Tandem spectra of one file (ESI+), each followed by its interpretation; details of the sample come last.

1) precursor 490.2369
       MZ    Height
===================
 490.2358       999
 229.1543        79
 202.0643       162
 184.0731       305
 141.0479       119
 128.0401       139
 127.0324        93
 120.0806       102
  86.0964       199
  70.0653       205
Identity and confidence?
Formula candidates: C25H36N3O5S+ 0.24. Fragments with one fitting formula: 120.0806 C8H10N+, 86.0964 C5H12N+, 70.0653 C4H8N+. Commonly read as 120.0806 (phenylalanine immonium), 70.0653 (proline immonium), though other structures fit. tR 216 s.

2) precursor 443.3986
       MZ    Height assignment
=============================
 443.3997       105 precursor
 237.2324       153 C15H29N2+
 140.1431       999 C9H18N+
 138.1275       803 C9H16N+
 118.0498       101
  86.0965       146 C5H12N+
  84.0807       147 C5H10N+
  72.0810       532 C4H10N+
  70.0654       338  C4H8N+
  69.0701       219   C5H9+
What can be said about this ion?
Ion C29H51N2O+, likely [M+H]+ of C29H50N2O; structure open. tR 218 s.
Candidates for C29H50N2O [M+H]+, with the chance of each: CC(C)=CCNCCCCN(CC=C(C)C)CC1C(C)=CCC2C(C)(C)C(=O)CCC12C (52%) | none of these (48%)

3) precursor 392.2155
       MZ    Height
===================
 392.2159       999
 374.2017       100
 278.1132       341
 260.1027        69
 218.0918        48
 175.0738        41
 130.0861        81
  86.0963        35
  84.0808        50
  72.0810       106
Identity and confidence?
Fragments with one fitting formula: 130.0861 C6H12NO2+, 86.0963 C5H12N+, 84.0808 C5H10N+, 72.0810 C4H10N+. tR 219 s.

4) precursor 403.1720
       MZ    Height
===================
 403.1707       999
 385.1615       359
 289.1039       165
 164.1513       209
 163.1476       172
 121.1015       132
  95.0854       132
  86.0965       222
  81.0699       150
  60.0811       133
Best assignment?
Losses from the precursor: H2O to 385.1615. Fragments with one fitting formula: 163.1476 C12H19+, 121.1015 C9H13+, 95.0854 C7H11+, 86.0965 C5H12N+, 81.0699 C6H9+, 60.0811 C3H10N+. tR 221 s.

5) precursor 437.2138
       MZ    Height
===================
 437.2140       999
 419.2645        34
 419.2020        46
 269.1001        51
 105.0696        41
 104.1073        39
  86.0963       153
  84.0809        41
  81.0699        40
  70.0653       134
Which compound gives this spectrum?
Fragments with one fitting formula: 105.0696 C8H9+, 104.1073 C5H14NO+, 86.0963 C5H12N+, 84.0809 C5H10N+, 81.0699 C6H9+, 70.0653 C4H8N+. Commonly read as 104.1073 (choline), 84.0809 (lysine or pipecolate immonium), 70.0653 (proline immonium), though other structures fit. tR 221 s.

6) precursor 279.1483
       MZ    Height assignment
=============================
 279.1500       217 precursor
 261.1639        98
 261.1393       230
 149.0231        99
 134.0962       999 C9H12N+
 120.0807       360 C8H10N+
 105.0697       656   C8H9+
  86.0966       237 C5H12N+
  81.0700        74   C6H9+
  70.0654       165  C4H8N+
Identity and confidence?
[M+H]+ of C18H18N2O; best candidate, uncertain: 1-(1H-indol-3-yl)-2-(2-phenylethylamino)ethanone, O=C(CNCCc1ccccc1)c1c[nH]c2ccccc12. A better scan would help confirm this. tR 223 s.
Candidates for C18H18N2O [M+H]+, with the chance of each: 1-(1H-indol-3-yl)-2-(2-phenylethylamino)ethanone, O=C(CNCCc1ccccc1)c1c[nH]c2ccccc12 (52%) | none of these (48%)

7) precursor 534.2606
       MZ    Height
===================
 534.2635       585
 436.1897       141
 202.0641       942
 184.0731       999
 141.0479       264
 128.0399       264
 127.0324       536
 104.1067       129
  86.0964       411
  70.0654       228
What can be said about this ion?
Formula candidates: C25H41N3NaO6S+ 0.32. Fragments with one fitting formula: 104.1067 C5H14NO+, 86.0964 C5H12N+, 70.0654 C4H8N+. Commonly read as 70.0654 (proline immonium), though other structures fit. tR 224 s.

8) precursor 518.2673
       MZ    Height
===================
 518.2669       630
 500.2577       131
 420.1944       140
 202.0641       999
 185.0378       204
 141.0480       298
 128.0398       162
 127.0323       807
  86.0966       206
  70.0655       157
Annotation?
Formula candidates: C27H40N3O5S+ 0.67. Top candidate: [M+H]+ of C27H39N3O5S. If C27H40N3O5S+: main product ions: 500.2577 C27H38N3O4S+, 420.1944 C21H30N3O4S+, 141.0480 C6H9N2S+, 127.0323 C5H7N2S+, 86.0966 C5H12N+, 70.0655 C4H8N+. Losses from the precursor: H2O to 500.2577. tR 224 s.

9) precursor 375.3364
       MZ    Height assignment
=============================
 375.3366       999 precursor
 331.1761        95
 304.2632       346 C20H34NO+ (loss of C4H9N)
 290.2474        81 C19H32NO+ (loss of C5H11N)
 140.1430        83 C9H18N+
  95.0853        76  C7H11+
  84.0808       336 C5H10N+
  72.0810       826 C4H10N+
  70.0654        79  C4H8N+
  69.0702       251   C5H9+
What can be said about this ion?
Ion C24H43N2O+, likely [M+H]+ of C24H42N2O; structure open. tR 225 s.

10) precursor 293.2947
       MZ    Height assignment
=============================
 293.2948       999 precursor
 276.2683       129 C19H34N+ (loss of NH3)
 101.1072       134 C5H13N2+
  84.0808       551 C5H10N+
  81.0701        36   C6H9+
  72.0810       799 C4H10N+
  70.0655        36  C4H8N+
Which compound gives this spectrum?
[M+H]+ of C19H36N2; best candidate, uncertain: CC(C)=CCCC(C)=CCCC(C)=CCNCCCCN. tR 225 s.
Candidates for C19H36N2 [M+H]+, with the chance of each: CC(C)=CCCC(C)=CCCC(C)=CCNCCCCN (64%) | none of these (36%)

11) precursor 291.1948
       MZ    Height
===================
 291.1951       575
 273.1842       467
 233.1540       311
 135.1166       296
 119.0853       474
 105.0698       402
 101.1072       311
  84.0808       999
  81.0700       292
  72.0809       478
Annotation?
Losses from the precursor: H2O to 273.1842. Fragments with one fitting formula: 135.1166 C10H15+, 119.0853 C9H11+, 105.0698 C8H9+, 101.1072 C5H13N2+, 84.0808 C5H10N+, 81.0700 C6H9+, 72.0809 C4H10N+. Commonly read as 84.0808 (lysine or pipecolate immonium), though other structures fit. tR 227 s.

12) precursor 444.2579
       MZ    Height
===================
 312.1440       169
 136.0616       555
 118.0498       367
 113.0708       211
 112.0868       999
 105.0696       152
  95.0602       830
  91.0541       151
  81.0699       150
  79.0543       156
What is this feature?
Fragments with one fitting formula: 136.0616 C5H6N5+, 118.0498 C4H8NO3+, 113.0708 C5H9N2O+, 112.0868 C5H10N3+, 105.0696 C8H9+, 95.0602 C5H7N2+, 91.0541 C7H7+, 81.0699 C6H9+, 79.0543 C6H7+. Commonly read as 136.0616 (protonated adenine), 91.0541 (benzyl or tropylium), though other structures fit. tR 227 s.

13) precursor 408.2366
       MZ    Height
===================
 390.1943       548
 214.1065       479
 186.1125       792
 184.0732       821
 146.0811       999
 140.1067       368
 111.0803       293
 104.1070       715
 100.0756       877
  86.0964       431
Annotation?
Formula candidates: C22H34NO6+ 0.35. Fragments with one fitting formula: 146.0811 C6H12NO3+, 140.1067 C8H14NO+, 111.0803 C7H11O+, 104.1070 C5H14NO+, 100.0756 C5H10NO+, 86.0964 C5H12N+. Commonly read as 104.1070 (choline), though other structures fit. tR 228 s.

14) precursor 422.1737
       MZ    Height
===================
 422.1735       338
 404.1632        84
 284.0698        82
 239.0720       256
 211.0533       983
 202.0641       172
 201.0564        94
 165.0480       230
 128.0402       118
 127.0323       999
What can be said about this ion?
Formula candidates: C20H28N3O5S+ 0.88. Top candidate: [M+H]+ of C20H27N3O5S. If C20H28N3O5S+: peaks explained: 404.1632 C20H26N3O4S+, 284.0698 C11H14N3O4S+, 165.0480 C8H9N2S+, 127.0323 C5H7N2S+. tR 228 s.

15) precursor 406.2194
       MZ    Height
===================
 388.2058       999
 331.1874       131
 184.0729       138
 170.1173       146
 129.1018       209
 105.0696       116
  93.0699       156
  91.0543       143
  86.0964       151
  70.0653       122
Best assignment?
Losses from the precursor: C2H5NO2 to 331.1874. Fragments with one fitting formula: 170.1173 C9H16NO2+, 129.1018 C6H13N2O+, 105.0696 C8H9+, 93.0699 C7H9+, 91.0543 C7H7+, 86.0964 C5H12N+, 70.0653 C4H8N+. tR 228 s.

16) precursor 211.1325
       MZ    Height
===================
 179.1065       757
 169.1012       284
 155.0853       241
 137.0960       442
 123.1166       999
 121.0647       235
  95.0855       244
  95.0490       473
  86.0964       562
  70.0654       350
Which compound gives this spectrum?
Losses from the precursor: CH4O to 179.1065. Fragments with one fitting formula: 137.0960 C9H13O+, 123.1166 C9H15+, 121.0647 C8H9O+, 95.0855 C7H11+, 95.0490 C6H7O+, 86.0964 C5H12N+. Commonly read as 86.0964 (leucine or isoleucine immonium), though other structures fit. tR 233 s.

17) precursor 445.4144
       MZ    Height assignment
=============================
 445.4146        74 precursor
 140.1431       999 C9H18N+
 138.1275        98 C9H16N+
  84.0808        41 C5H10N+
  72.0810       618 C4H10N+
  70.0653        75  C4H8N+
  69.0701       190   C5H9+
Annotation?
[M+H]+ of C29H52N2O; best candidate, uncertain: CC(C)=CCNCCCCN(CC=C(C)C)CC1C(C)=CCC2C(C)(C)C(O)CCC12C. tR 235 s.
Candidates for C29H52N2O [M+H]+, with the chance of each: CC(C)=CCNCCCCN(CC=C(C)C)CC1C(C)=CCC2C(C)(C)C(O)CCC12C (58%) | none of these (42%)

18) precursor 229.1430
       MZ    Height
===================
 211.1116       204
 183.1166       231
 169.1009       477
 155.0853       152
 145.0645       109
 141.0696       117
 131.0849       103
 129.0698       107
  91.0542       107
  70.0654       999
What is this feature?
Fragments with one fitting formula: 70.0654 C4H8N+. Commonly read as 70.0654 (proline immonium), though other structures fit. tR 235 s.

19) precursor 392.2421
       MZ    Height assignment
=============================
 171.1165       408 C13H15+
 131.0854       582 C10H11+
 129.0696       439  C10H9+
 117.0696       453   C9H9+
 105.0697       569   C8H9+
  93.0697       480   C7H9+
  91.0541       469   C7H7+
  81.0699       627   C6H9+
  79.0543       437   C6H7+
  76.0394       999 C2H6NO2+
Annotation?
A weak lead: FA 20:5;O2 amide of glycine, C22H33NO5, [M+H]+. tR 237 s.

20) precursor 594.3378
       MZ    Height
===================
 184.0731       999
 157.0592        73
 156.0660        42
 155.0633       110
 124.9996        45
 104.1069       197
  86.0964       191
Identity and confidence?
Fragments with one fitting formula: 104.1069 C5H14NO+, 86.0964 C5H12N+. Commonly read as 104.1069 (choline), though other structures fit. tR 238 s.

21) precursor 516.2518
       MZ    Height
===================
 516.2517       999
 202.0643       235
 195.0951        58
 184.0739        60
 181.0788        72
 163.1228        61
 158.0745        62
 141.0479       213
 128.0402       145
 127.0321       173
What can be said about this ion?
Formula candidates: C27H38N3O5S+ 0.50. If C27H38N3O5S+: main product ions: 195.0951 C10H15N2S+, 184.0739 C4H14N3O3S+, 181.0788 C9H13N2S+, 163.1228 C10H15N2+, 158.0745 C6H12N3S+, 141.0479 C6H9N2S+, 127.0321 C5H7N2S+. tR 238 s.

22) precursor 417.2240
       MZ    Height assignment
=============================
 417.2253       999 precursor
 399.2146       323 C22H32NaO5+ (loss of H2O)
 381.2050        32
 291.1198       112 C14H20NaO5+
 137.0459        17
 105.0700        17   C8H9+
  95.0856        29  C7H11+
  91.0545        18   C7H7+
  86.0965        27
  81.0699        28   C6H9+
What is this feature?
Best ion formula, uncertain: C22H34NaO6+. tR 238 s.

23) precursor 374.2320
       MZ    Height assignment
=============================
 266.1133       456
 131.0851       190 C10H11+
 129.0697       144  C10H9+
 109.1010       286  C8H13+
 105.0697       157   C8H9+
  93.0699       152   C7H9+
  81.0700       259   C6H9+
  79.0544       159   C6H7+
  76.0395       151 C2H6NO2+
  67.0545       999   C5H7+
Which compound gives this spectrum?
Best ion formula, uncertain: C22H32NO4+. tR 239 s.

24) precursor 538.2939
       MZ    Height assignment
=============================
 538.2944       164 precursor
 520.2822       363 C27H42N3O5S+ (loss of H2O)
 380.1639       151 C18H26N3O4S+
 202.0642       999
 185.0378       166
 184.0730       253 C9H12O4+•
 141.0477       244 C6H9N2S+
 128.0403       165
 127.0323       598 C5H7N2S+
  86.0965       125 C5H12N+
What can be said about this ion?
Best ion formula, uncertain: C27H44N3O6S+. tR 240 s.

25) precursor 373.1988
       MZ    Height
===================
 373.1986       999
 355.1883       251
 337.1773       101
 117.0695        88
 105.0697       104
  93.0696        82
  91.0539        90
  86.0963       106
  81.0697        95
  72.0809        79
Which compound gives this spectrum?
Losses from the precursor: H2O to 355.1883, 2 H2O to 337.1773. Fragments with one fitting formula: 117.0695 C9H9+, 105.0697 C8H9+, 93.0696 C7H9+, 91.0539 C7H7+, 86.0963 C5H12N+, 81.0697 C6H9+, 72.0809 C4H10N+. Commonly read as 91.0539 (benzyl or tropylium), though other structures fit. tR 240 s.

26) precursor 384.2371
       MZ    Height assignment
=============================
 291.1949        62 C18H27O3+ (loss of C2H7NO3)
 211.1325       124 C12H19O3+
 198.1122       115 C10H16NO3+
 193.1220        69 C12H17O2+
 188.1279       203 C9H18NO3+
 146.0809       999 C6H12NO3+
 142.1225       265 C8H16NO+
 102.0549        71 C4H8NO2+
 100.0756       945 C5H10NO+
  76.0395        64 C2H6NO2+
Which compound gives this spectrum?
Best ion formula, uncertain: C20H34NO6+. tR 240 s.

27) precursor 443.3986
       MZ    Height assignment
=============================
 443.3992       154 precursor
 290.2473       225 C19H32NO+
 208.2055        63 C14H26N+
 140.1431       999 C9H18N+
 138.1276        42 C9H16N+
  72.0810       919 C4H10N+
  70.0654        94  C4H8N+
  69.0701       238   C5H9+
What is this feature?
Ion C29H51N2O+, likely [M+H]+ of C29H50N2O; structure open. tR 241 s.
Candidates for C29H50N2O [M+H]+, with the chance of each: CC(C)=CCNCCCCN(CC=C(C)C)CC1C(C)=CCC2C(C)(C)C(=O)CCC12C (53%) | none of these (47%)

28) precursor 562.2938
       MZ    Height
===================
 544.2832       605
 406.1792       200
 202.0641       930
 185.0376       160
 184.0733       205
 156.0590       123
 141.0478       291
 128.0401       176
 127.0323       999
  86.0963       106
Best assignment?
Formula candidates: C29H44N3O6S+ 0.81. Top candidate: [M+H]+ of C29H43N3O6S. If C29H44N3O6S+: peaks explained: 544.2832 C29H42N3O5S+, 406.1792 C20H28N3O4S+, 156.0590 C6H10N3S+, 141.0478 C6H9N2S+, 127.0323 C5H7N2S+, 86.0963 C5H12N+. Losses from the precursor: H2O to 544.2832. tR 242 s.

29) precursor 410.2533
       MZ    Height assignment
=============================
 410.2586       313
 254.1382       878 C13H20NO4+
 188.1277       305 C9H18NO3+
 142.1223       272 C8H16NO+
 112.0867       640
 105.0697       222   C8H9+
 102.0548       534 C4H8NO2+
  95.0603       739
  91.0542       276   C7H7+
  76.0395       999 C2H6NO2+
Annotation?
Best ion formula, uncertain: C22H36NO6+. tR 243 s.

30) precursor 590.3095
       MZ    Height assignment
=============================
 184.0731       999 C5H15NO4P+
 124.9997        55 C2H6O4P+
 104.1068       260 C5H14NO+
  86.0964       174 C5H12N+
What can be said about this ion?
Best ion formula, uncertain: C28H49NO10P+. tR 244 s.

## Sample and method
Source given for the study: environmental samples
MS platform: Q Exactive
This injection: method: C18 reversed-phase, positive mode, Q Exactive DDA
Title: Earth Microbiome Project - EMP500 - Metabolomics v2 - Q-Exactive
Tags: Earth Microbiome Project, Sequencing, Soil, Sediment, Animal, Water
